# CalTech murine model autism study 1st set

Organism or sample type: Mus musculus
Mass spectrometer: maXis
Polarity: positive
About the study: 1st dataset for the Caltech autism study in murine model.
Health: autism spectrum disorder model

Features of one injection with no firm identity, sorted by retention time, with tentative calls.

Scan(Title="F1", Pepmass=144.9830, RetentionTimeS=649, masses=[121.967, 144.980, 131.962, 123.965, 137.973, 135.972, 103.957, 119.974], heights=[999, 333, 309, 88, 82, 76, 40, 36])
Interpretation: Ion formula probably C5H2N2NaS+. This scan alone may not settle the call. Much of the strong signal is not assigned to this ion.

Scan(Title="F2", Pepmass=247.1668, RetentionTimeS=651, masses=[124.088, 247.165, 125.093, 163.907, 204.122, 206.913, 189.078, 121.075, 162.908, 178.998, 125.915, 207.091], heights=[999, 306, 107, 80, 80, 64, 56, 51, 43, 40, 37, 35], assignment=["C6H10N3+", "C12H19N6+ precursor", "", "", "", "", "", "C7H9N2+", "", "", "", ""])
Interpretation: Ion formula probably C12H19N6+. This scan alone may not settle the call. Confidence 0.86.

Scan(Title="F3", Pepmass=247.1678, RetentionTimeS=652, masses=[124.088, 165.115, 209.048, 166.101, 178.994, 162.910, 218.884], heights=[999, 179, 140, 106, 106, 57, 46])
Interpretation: Ion formula probably C12H19N6+. This scan alone may not settle the call.

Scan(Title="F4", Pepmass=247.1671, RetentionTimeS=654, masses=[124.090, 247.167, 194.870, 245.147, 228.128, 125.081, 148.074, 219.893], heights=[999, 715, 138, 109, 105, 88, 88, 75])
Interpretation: Ion formula probably C12H19N6+. This scan alone may not settle the call. Much of the strong signal is not assigned to this ion.

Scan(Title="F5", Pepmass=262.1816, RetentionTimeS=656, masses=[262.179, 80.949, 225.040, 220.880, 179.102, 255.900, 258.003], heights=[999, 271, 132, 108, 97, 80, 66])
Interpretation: Ion formula probably C16H24NO2+. This scan alone may not settle the call.

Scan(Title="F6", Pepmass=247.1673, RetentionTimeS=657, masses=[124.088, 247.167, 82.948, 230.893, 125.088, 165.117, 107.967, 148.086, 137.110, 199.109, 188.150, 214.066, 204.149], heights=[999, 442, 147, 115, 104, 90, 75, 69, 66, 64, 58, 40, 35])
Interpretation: Ion formula probably C12H19N6+. This scan alone may not settle the call.

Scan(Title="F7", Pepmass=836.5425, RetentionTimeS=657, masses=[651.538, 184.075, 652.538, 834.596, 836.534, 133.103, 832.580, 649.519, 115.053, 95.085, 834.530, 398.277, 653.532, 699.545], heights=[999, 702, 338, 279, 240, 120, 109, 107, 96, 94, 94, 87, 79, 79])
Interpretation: Ion formula probably C46H79NO10P+.

Scan(Title="F8", Pepmass=247.1669, RetentionTimeS=660, masses=[124.087, 125.088, 247.165, 148.088, 107.968, 83.061, 150.103, 82.945, 80.955, 240.873, 232.858, 139.099, 158.986, 165.116], heights=[999, 381, 243, 183, 160, 106, 106, 90, 83, 67, 64, 58, 51, 45], assignment=["C6H10N3+", "", "C12H19N6+ precursor", "", "", "C4H7N2+", "C8H12N3+ (C4H7N3 lost)", "", "", "", "", "", "", ""])
Interpretation: Ion formula probably C12H19N6+. This scan alone may not settle the call. Confidence 0.83.

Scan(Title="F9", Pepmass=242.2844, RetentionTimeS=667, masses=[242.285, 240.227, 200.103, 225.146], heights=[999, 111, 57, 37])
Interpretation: The ion is C16H36N+.

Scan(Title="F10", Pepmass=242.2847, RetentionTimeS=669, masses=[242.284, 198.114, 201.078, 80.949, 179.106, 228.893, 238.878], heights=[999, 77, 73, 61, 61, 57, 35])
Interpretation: Ion formula probably C16H36N+.

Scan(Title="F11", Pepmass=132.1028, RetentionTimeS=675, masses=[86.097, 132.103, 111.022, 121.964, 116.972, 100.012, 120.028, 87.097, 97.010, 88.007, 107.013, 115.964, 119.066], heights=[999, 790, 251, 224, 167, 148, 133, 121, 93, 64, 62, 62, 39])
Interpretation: Ion formula probably C6H14NO2+. This scan alone may not settle the call.

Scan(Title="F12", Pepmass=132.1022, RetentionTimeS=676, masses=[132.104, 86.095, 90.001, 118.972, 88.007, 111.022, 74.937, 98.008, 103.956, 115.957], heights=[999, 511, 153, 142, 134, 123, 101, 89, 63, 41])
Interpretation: Formula candidates: C6H14NO2+ (22% of fragment height). By mass alone: 86.095 C5H12N+. Commonly read as 86.095 (leucine or isoleucine immonium), though other structures fit.

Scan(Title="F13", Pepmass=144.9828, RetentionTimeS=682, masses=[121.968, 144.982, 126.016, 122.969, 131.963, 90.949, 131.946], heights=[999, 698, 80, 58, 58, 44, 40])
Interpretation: Ion formula probably C5H2N2NaS+. This scan alone may not settle the call. Much of the strong signal is not assigned to this ion.

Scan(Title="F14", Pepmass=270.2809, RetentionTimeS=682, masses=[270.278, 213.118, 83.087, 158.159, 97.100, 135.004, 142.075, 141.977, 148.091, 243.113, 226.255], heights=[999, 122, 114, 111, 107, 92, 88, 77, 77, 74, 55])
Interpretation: Ion formula probably C17H36NO+. This scan alone may not settle the call.

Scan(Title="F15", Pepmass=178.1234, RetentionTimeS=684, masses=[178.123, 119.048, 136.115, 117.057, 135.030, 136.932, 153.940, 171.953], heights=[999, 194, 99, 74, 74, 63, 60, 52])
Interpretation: The ion is C11H16NO+. This scan alone may not settle the call.

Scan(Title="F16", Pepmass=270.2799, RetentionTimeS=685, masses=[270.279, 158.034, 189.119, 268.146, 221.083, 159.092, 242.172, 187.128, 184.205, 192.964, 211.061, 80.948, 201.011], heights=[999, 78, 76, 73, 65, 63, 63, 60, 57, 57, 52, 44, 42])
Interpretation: Ion formula probably C17H36NO+. This scan alone may not settle the call.

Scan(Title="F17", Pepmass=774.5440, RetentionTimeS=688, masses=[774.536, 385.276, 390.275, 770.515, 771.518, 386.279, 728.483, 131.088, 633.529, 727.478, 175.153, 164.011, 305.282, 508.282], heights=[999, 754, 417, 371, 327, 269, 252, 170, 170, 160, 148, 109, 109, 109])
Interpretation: Ion formula probably C45H77NO7P+.

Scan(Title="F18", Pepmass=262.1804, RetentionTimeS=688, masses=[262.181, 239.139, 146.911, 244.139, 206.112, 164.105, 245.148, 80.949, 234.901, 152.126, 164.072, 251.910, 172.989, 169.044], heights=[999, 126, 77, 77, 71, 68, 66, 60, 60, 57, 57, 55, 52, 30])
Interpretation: Ion formula probably C16H24NO2+. This scan alone may not settle the call.

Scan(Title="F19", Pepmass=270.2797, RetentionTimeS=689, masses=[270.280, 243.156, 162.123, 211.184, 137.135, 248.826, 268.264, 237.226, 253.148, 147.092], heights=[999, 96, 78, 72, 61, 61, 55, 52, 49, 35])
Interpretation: Ion formula probably C17H36NO+. This scan alone may not settle the call.

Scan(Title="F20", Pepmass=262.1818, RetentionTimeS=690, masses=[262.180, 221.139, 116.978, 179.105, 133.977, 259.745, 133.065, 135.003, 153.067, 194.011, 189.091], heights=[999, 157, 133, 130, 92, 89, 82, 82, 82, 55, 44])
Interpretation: Ion formula probably C16H24NO2+. This scan alone may not settle the call.

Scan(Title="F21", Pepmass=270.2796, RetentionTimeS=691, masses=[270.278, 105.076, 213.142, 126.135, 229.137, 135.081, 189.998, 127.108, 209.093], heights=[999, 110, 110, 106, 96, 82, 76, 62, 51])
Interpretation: Ion formula probably C17H36NO+. This scan alone may not settle the call.

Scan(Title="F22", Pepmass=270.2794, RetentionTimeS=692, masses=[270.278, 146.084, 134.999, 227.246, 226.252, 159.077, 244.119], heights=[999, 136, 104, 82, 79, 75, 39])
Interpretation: Ion formula probably C17H36NO+. This scan alone may not settle the call.

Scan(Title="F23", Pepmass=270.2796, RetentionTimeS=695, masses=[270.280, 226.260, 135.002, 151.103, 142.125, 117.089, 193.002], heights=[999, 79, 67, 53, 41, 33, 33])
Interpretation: Ion formula probably C17H36NO+. This scan alone may not settle the call.

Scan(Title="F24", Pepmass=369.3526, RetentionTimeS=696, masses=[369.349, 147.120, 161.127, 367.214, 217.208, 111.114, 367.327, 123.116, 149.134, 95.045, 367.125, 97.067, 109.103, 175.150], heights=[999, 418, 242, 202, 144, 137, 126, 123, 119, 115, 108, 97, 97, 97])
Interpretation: The ion is C27H45+. This scan alone may not settle the call. Much of the strong signal is not assigned to this ion.

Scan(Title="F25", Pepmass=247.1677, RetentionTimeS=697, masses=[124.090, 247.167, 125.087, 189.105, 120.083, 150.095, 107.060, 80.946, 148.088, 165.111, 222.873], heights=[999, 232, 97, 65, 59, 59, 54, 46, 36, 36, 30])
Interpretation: Ion formula probably C12H19N6+. This scan alone may not settle the call. Much of the strong signal is not assigned to this ion.

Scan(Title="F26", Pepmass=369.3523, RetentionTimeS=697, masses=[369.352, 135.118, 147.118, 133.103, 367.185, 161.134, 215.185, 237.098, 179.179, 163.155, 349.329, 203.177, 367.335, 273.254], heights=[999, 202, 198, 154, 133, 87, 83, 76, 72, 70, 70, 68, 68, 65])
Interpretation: Ion formula probably C27H45+.

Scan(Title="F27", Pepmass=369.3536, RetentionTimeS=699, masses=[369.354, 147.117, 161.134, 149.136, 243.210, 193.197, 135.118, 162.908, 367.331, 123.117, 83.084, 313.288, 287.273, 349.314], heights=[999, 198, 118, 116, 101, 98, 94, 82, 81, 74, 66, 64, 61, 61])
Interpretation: By mass alone: 147.117 C11H15+, 123.117 C9H15+, 83.084 C6H11+.

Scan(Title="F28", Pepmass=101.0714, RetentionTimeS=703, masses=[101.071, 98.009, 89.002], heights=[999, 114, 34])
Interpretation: Ion formula probably C4H9N2O+. This scan alone may not settle the call.

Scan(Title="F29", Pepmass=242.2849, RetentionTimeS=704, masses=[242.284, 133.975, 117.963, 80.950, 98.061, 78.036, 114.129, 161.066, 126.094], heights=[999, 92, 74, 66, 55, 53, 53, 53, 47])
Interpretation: Ion formula probably C16H36N+.
